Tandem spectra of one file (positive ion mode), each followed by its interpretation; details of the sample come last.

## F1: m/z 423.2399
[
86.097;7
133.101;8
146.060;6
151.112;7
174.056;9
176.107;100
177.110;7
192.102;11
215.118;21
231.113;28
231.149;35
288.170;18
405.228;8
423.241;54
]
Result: Best ion formula, uncertain: C24H31N4O3+. Confidence 0.81. Retention time: 131 s.
Peak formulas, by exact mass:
  86.097 = C5H12N+
  133.101 = C10H13+
  146.060 = C9H8NO+
  151.112 = C10H15O+
  174.056 = C10H8NO2+
  176.107 = C11H14NO+
  192.102 = C11H14NO2+
  215.118 = C13H15N2O+
  231.113 = C13H15N2O2+
  231.149 = C14H19N2O+
  288.170 = C16H22N3O2+
  405.228 = C24H29N4O2+ loss of H2O
  423.241 = C24H31N4O3+ precursor

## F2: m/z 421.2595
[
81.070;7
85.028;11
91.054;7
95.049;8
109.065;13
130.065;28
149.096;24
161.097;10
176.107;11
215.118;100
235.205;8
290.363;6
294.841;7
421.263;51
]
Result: Ion C25H33N4O2+, likely [M+H]+ of C25H32N4O2; structure open. Confidence 0.72. Retention time: 148 s.
Peak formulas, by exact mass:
  81.070 = C6H9+
  85.028 = C4H5O2+
  91.054 = C7H7+
  95.049 = C6H7O+
  109.065 = C7H9O+
  130.065 = C9H8N+
  149.096 = C10H13O+
  161.097 = C11H13O+
  176.107 = C11H14NO+
  215.118 = C13H15N2O+
  421.263 = C25H33N4O2+ precursor

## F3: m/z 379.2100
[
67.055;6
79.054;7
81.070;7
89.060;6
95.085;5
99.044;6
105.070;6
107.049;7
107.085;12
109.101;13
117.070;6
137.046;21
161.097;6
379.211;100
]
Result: Small ions: 117.070 C9H9+, 109.101 C8H13+, 107.085 C8H11+, 105.070 C8H9+, 95.085 C7H11+, 89.060 C4H9O2+, 81.070 C6H9+, 79.054 C6H7+, 67.055 C5H7+. Retention time: 155 s.

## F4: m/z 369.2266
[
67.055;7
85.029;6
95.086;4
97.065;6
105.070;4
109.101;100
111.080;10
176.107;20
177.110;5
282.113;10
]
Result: Best ion formula, uncertain: C20H33O6+. Another ion of the same compound would help confirm this. Confidence 0.89. Retention time: 145 s.
Peak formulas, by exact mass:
  67.055 = C5H7+
  85.029 = C4H5O2+
  95.086 = C7H11+
  97.065 = C6H9O+
  105.070 = C8H9+
  109.101 = C8H13+
  111.080 = C7H11O+

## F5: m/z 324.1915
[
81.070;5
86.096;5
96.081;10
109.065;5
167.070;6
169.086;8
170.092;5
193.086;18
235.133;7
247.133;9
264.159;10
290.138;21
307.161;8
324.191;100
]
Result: Best ion formula, uncertain: C16H26N3O4+. This spectrum alone may not be enough to confirm it. Confidence 0.63. Retention time: 138 s.
Peak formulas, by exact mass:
  81.070 = C6H9+
  86.096 = C5H12N+
  96.081 = C6H10N+
  109.065 = C7H9O+
  167.070 = C9H11O3+
  169.086 = C9H13O3+
  170.092 = C7H12N3O2+
  193.086 = C11H13O3+
  235.133 = C14H19O3+ loss of C2H7N3O
  247.133 = C15H19O3+ loss of CH7N3O
  264.159 = C15H22NO3+ loss of CH4N2O
  324.191 = C16H26N3O4+ precursor

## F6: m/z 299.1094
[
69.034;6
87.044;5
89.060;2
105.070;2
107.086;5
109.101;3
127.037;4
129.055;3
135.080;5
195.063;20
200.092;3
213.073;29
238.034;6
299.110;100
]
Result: [M+Na]+ of C12H20O7; best candidate, uncertain: 3R-[3R-(3R-Hydroxybutyryloxy)-butyryloxy)buteric acid, CC(O)CC(=O)OC(C)CC(=O)OC(C)CC(=O)O. Confidence 0.65. Retention time: 136 s.
Possible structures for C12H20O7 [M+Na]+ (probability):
  3R-[3R-(3R-Hydroxybutyryloxy)-butyryloxy)buteric acid, CC(O)CC(=O)OC(C)CC(=O)OC(C)CC(=O)O: 0.65
  something else: 0.35
Peak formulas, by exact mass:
  69.034 = C4H5O+
  87.044 = C4H7O2+
  89.060 = C4H9O2+
  105.070 = C8H9+
  107.086 = C8H11+
  109.101 = C8H13+
  127.037 = C4H8NaO3+
  129.055 = C6H9O3+
  135.080 = C9H11O+
  195.063 = C8H12NaO4+
  213.073 = C8H14NaO5+ loss of C4H6O2
  299.110 = C12H20NaO7+ precursor

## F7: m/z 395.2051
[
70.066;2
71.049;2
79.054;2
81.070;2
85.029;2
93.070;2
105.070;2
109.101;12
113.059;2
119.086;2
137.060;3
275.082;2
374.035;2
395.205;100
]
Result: Small ions: 119.086 C9H11+, 109.101 C8H13+, 105.070 C8H9+, 93.070 C7H9+, 85.029 C4H5O2+, 81.070 C6H9+, 79.054 C6H7+, 71.049 C4H7O+, 70.066 C4H8N+. Retention time: 141 s.

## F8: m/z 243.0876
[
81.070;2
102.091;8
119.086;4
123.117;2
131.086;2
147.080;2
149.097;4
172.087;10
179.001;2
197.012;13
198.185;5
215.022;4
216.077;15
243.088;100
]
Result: [M+H]+ of C12H10N4O2; best candidate, uncertain: lumichrome, Cc1cc2nc3[nH]c(=O)[nH]c(=O)c3nc2cc1C. Retention time: 140 s.

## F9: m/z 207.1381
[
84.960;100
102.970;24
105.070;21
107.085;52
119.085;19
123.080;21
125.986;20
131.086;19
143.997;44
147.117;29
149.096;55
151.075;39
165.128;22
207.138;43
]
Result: The ion is C13H19O2+. Confidence 1.00. Retention time: 139 s.
Peak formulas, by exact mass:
  105.070 = C8H9+
  107.085 = C8H11+
  119.085 = C9H11+ loss of C4H8O2
  123.080 = C8H11O+ loss of C5H8O
  131.086 = C10H11+ loss of C3H8O2
  147.117 = C11H15+ loss of C2H4O2
  149.096 = C10H13O+ loss of C3H6O
  151.075 = C9H11O2+ loss of C4H8
  165.128 = C11H17O+ loss of C2H2O
  207.138 = C13H19O2+ precursor

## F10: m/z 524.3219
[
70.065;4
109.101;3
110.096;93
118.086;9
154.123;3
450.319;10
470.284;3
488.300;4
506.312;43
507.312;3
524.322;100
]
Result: Ion C28H46NO8+, likely [M+H]+ of C28H45NO8; structure open. Confidence 0.77. Retention time: 146 s.
Peak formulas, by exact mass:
  70.065 = C4H8N+
  110.096 = C7H12N+
  118.086 = C5H12NO2+
  488.300 = C28H42NO6+ loss of 2 H2O
  506.312 = C28H44NO7+ loss of H2O
  524.322 = C28H46NO8+ precursor

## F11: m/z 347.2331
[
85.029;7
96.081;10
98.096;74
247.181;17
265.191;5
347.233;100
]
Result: Ion C20H31N2O3+, likely [M+H]+ of C20H30N2O3; structure open. Confidence 0.84. Retention time: 134 s.
Peak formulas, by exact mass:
  85.029 = C4H5O2+
  96.081 = C6H10N+
  98.096 = C6H12N+
  247.181 = C15H23N2O+
  265.191 = C15H25N2O2+ loss of C5H6O
  347.233 = C20H31N2O3+ precursor

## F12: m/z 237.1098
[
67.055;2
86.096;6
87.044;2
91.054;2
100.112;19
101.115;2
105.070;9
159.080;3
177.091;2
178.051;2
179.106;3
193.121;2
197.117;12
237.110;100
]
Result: Precursor loses CO2 to 193.121. Small ions: 100.112 C6H14N+, 87.044 C4H7O2+, 86.096 C5H12N+, 67.055 C5H7+. Retention time: 133 s.

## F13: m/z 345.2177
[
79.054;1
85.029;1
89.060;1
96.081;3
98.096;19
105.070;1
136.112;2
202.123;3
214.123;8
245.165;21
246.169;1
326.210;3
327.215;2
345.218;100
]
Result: Best ion formula, uncertain: C20H29N2O3+. A better scan would help confirm this. Confidence 0.76. Retention time: 136 s.
Peak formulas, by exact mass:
  79.054 = C6H7+
  85.029 = C4H5O2+
  96.081 = C6H10N+
  98.096 = C6H12N+
  105.070 = C8H9+
  136.112 = C9H14N+
  202.123 = C13H16NO+
  214.123 = C14H16NO+
  245.165 = C15H21N2O+
  345.218 = C20H29N2O3+ precursor

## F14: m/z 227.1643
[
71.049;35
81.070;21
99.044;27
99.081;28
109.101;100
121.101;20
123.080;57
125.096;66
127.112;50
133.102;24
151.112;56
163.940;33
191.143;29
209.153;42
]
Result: Precursor loses H2O to 209.153, 2 H2O to 191.143. Small ions: 121.101 C9H13+, 109.101 C8H13+, 99.044 C5H7O2+, 81.070 C6H9+, 71.049 C4H7O+. Retention time: 134 s.

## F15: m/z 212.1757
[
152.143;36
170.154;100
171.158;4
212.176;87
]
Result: Ion C11H22N3O+, likely [M+H]+ of C11H21N3O; structure open. Confidence 0.81. Retention time: 140 s.
Peak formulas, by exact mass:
  152.143 = C10H18N+ loss of CH4N2O
  170.154 = C10H20NO+ loss of CH2N2
  212.176 = C11H22N3O+ precursor

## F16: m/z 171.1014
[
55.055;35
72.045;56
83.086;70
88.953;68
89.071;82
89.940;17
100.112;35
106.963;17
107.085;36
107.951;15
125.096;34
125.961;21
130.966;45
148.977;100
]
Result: The ion is C9H15O3+. A better scan would help confirm this. Some main peaks are unassigned, so the spectrum may be mixed. Retention time: 135 s.

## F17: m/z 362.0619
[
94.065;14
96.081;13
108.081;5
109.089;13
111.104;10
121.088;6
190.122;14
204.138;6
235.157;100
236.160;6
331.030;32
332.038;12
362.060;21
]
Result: Best ion formula, uncertain: C18H13NNaO6+. Another ion of the same compound would help confirm this. Some main peaks are unassigned, so the spectrum may be mixed. Retention time: 131 s.

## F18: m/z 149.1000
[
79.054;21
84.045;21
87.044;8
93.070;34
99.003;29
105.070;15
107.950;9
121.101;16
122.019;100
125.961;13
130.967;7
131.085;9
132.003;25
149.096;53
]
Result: Best ion formula, uncertain: C7H17OS+. A better scan would help confirm this. Some main peaks are unassigned, so the spectrum may be mixed. Retention time: 137 s.

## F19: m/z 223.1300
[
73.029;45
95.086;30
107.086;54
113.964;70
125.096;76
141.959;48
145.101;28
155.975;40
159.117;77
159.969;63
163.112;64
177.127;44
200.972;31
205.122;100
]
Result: Small ions: 95.086 C7H11+, 73.029 C3H5O2+. Retention time: 145 s.

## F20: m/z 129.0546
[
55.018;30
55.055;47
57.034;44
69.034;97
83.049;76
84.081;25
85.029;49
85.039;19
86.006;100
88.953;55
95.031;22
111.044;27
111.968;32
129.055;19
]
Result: Precursor loses H2O to 111.044, CH2O2 to 83.049, C2H4O2 to 69.034, C2H2O3 to 55.055. Small ions: 85.039 C3H5N2O+, 85.029 C4H5O2+, 83.049 C5H7O+, 69.034 C4H5O+, 57.034 C3H5O+, 55.055 C4H7+, 55.018 C3H3O+. Retention time: 141 s.

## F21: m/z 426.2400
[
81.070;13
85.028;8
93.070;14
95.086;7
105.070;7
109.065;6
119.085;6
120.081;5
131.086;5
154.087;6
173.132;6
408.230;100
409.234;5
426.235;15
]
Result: Best ion formula, uncertain: C23H37ClNO4+. Confidence 0.57. Retention time: 148 s.
Possible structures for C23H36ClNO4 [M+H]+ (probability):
  CC(=CCC1CCCC2(CCCC2C(C)C=CC(O)C=C(Cl)CCO)N1)C(=O)O: 0.12
  something else: 0.88
Peak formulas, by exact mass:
  81.070 = C6H9+
  85.028 = C4H5O2+
  93.070 = C7H9+
  95.086 = C7H11+
  105.070 = C8H9+
  109.065 = C7H9O+
  119.085 = C9H11+
  120.081 = C8H10N+
  131.086 = C10H11+
  154.087 = C8H12NO2+
  173.132 = C13H17+
  408.230 = C23H35ClNO3+ loss of H2O

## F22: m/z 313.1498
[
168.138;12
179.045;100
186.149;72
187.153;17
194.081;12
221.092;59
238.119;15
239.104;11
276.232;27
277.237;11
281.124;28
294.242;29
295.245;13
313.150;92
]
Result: Ranked ion formulas (unconfirmed): C13H21N4O5+ (score 0.10, explains 71%). Precursor loses CH4O to 281.124, C2H5NO2 to 238.119. Retention time: 135 s.

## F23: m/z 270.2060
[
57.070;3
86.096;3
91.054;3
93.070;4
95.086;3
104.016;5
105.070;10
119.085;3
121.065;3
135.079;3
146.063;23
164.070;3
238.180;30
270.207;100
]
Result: Best ion formula, uncertain: C15H28NO3+. Confidence 0.79. Retention time: 145 s.
Possible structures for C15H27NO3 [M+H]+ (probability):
  COCC(CCCN)=C1CCOC2(CCOCC2)C1: 0.11
  methyl 11-(prop-2-enoylamino)undecanoate, C=CC(=O)NCCCCCCCCCCC(=O)OC: 0.04
  something else: 0.85
Peak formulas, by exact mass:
  57.070 = C4H9+
  86.096 = C5H12N+
  91.054 = C7H7+
  93.070 = C7H9+
  95.086 = C7H11+
  105.070 = C8H9+
  119.085 = C9H11+
  121.065 = C8H9O+
  238.180 = C14H24NO2+ loss of CH4O
  270.207 = C15H28NO3+ precursor

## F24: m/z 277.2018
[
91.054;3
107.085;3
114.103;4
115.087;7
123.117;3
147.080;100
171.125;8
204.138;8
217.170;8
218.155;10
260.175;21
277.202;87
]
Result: Ranked ion formulas (unconfirmed): C15H25N4O+ (score 0.88, explains 91%); C14H29O5+ (score 0.12, explains 45%). Top candidate: [M+H]+ of C15H24N4O. Assuming C15H25N4O+: fragment formulas: 260.175 C15H22N3O+, 218.155 C14H20NO+, 217.170 C14H21N2+, 204.138 C13H18NO+, 171.125 C7H15N4O+, 147.080 C10H11O+, 115.087 C5H11N2O+, 114.103 C5H12N3+. Precursor loses NH3 to 260.175. Retention time: 139 s.

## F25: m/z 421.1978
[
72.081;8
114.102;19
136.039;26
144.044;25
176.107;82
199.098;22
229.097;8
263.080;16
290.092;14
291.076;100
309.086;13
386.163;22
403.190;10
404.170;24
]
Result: Ranked ion formulas (unconfirmed): C22H25N6O3+ (score 0.48, explains 94%). Precursor loses NH3 to 404.170, H2O + NH3 to 386.163. Small ions: 114.102 C5H12N3+, 72.081 C4H10N+. Retention time: 155 s.

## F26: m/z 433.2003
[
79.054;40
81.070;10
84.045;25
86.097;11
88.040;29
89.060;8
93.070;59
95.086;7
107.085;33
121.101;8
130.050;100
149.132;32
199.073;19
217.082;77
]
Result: Ranked ion formulas (unconfirmed): C19H33N2O7S+ (score 0.11, explains 95%). Small ions: 149.132 C11H17+, 130.050 C5H8NO3+, 121.101 C9H13+, 107.085 C8H11+, 95.086 C7H11+, 93.070 C7H9+, 89.060 C4H9O2+, 88.040 C3H6NO2+, 86.097 C5H12N+, 84.045 C4H6NO+, 81.070 C6H9+, 79.054 C6H7+. Retention time: 140 s.

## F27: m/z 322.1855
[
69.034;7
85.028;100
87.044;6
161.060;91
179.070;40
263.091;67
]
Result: Best ion formula, uncertain: C14H28NO7+. A better scan would help confirm this. Confidence 0.79. Retention time: 136 s.
Peak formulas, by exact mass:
  69.034 = C4H5O+
  85.028 = C4H5O2+
  87.044 = C4H7O2+
  161.060 = C10H9O2+

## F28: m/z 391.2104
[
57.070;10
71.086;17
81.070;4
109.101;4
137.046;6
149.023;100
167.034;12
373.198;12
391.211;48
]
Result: Ion C20H32NaO6+, likely [M+Na]+ of C20H32O6; structure open. A better scan would help confirm this. Confidence 0.84. Retention time: 153 s.
Peak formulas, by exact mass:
  57.070 = C4H9+
  71.086 = C5H11+
  81.070 = C6H9+
  109.101 = C8H13+
  149.023 = C8H5O3+
  167.034 = C8H7O4+
  373.198 = C20H30NaO5+ loss of H2O
  391.211 = C20H32NaO6+ precursor

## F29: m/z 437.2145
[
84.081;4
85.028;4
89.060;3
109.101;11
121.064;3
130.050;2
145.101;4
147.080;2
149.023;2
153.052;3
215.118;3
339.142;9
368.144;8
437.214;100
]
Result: Ion C22H30N4NaO4+, likely [M+Na]+ of C22H30N4O4; structure open. Another ion of the same compound would help confirm this. Confidence 0.84. Retention time: 154 s.
Peak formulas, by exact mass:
  84.081 = C5H10N+
  85.028 = C4H5O2+
  109.101 = C8H13+
  121.064 = C8H9O+
  130.050 = C5H8NO3+
  145.101 = C11H13+
  147.080 = C10H11O+
  149.023 = C8H5O3+
  153.052 = C6H10NaO3+
  215.118 = C13H15N2O+
  339.142 = C16H20N4NaO3+ loss of C6H10O
  368.144 = C17H21N4NaO4+•
  437.214 = C22H30N4NaO4+ precursor

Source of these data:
Source given for the study: environmental samples
Acquired on: Q Exactive
Preparation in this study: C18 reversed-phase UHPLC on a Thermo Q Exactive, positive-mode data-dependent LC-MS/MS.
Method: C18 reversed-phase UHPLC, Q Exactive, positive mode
Data set: EMP 500 Metabolomics
Accession: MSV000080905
